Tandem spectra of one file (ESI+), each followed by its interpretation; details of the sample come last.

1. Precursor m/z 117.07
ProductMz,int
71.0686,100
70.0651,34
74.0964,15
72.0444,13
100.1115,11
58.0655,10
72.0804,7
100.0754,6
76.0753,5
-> Not annotated. It comes off at 11.1 min.

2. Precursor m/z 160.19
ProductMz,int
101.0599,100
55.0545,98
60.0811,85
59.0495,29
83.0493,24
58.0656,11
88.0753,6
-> No confident match or formula. It comes off at 11.1 min.

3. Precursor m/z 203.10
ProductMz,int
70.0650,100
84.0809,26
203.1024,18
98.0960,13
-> No annotation. It comes off at 11.1 min.

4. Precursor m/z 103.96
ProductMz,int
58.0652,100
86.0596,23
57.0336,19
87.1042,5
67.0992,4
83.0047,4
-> No annotation. It comes off at 11.1 min.

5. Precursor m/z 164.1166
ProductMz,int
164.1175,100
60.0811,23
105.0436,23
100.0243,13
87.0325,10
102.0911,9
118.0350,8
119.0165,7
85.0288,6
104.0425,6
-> Fragments with one fitting formula: 102.0911 C5H12NO+, 60.0811 C3H10N+. It comes off at 11.1 min.

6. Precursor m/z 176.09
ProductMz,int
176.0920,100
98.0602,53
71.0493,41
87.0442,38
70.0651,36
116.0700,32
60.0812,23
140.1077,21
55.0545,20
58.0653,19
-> Fragments with one fitting formula: 98.0602 C5H8NO+, 87.0442 C4H7O2+, 71.0493 C4H7O+, 70.0651 C4H8N+, 60.0812 C3H10N+, 58.0653 C3H8N+, 55.0545 C4H7+. It comes off at 11.1 min.

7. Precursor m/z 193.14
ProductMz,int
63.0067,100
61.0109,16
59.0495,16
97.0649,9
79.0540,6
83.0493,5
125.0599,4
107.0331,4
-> Not annotated. It comes off at 11.1 min.

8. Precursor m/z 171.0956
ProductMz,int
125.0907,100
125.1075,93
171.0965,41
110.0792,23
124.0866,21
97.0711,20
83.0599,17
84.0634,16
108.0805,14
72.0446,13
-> Composition C7H12N3O2+; not identified further. The selected precursor is its M+1 isotope peak. It comes off at 11.1 min.

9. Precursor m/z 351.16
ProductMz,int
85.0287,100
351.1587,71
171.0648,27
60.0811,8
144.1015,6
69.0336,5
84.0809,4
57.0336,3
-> Fragments with one fitting formula: 144.1015 C7H14NO2+, 85.0287 C4H5O2+, 69.0336 C4H5O+, 60.0811 C3H10N+. It comes off at 11.1 min.

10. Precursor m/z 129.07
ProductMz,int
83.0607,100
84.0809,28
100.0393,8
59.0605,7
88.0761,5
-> Unknown. It comes off at 11.1 min.

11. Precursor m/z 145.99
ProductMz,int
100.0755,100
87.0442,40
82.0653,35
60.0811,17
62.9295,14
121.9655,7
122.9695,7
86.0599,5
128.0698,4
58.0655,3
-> Reads as inorganic or metal-containing ion. This scan alone may not settle the call. Confidence 0.73. It comes off at 11.1 min.

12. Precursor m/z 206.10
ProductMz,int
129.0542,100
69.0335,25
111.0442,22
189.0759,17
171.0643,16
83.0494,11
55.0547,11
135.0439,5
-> Fragments with one fitting formula: 129.0542 C6H9O3+, 55.0547 C4H7+. It comes off at 11.2 min.

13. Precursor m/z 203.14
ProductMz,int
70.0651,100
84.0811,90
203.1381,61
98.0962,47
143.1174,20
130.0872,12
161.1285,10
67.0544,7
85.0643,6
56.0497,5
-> Fragments with one fitting formula: 161.1285 C7H17N2O2+, 98.0962 C6H12N+, 84.0811 C5H10N+, 70.0651 C4H8N+, 67.0544 C5H7+. It comes off at 11.2 min.

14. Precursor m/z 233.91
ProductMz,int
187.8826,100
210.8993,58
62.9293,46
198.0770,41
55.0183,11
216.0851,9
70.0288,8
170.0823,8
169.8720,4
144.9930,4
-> Reads as inorganic or metal-containing ion. Confidence 0.80. It comes off at 11.2 min.

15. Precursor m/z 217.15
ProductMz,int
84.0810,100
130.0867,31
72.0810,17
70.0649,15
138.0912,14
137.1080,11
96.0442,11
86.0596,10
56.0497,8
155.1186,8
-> Fragments with one fitting formula: 84.0810 C5H10N+, 72.0810 C4H10N+, 56.0497 C3H6N+. It comes off at 11.2 min.

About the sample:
Species: Homo sapiens
MS platform: Q Exactive
Preparation in this study: Urine (5 uL) extracted in chloroform/methanol/water (1:3:1) at 4 C, centrifuged; pHILIC (ZIC-pHILIC) LC, Q Exactive Orbitrap, positive mode Top5/Top10 MS/MS.
Sample: smoking: NonSmoker; extract: chloroform/methanol/water (1:3:1); material: urine; clinical group: resistant hypertension patients; method: pHILIC, Q Exactive, positive mode MS/MS
Data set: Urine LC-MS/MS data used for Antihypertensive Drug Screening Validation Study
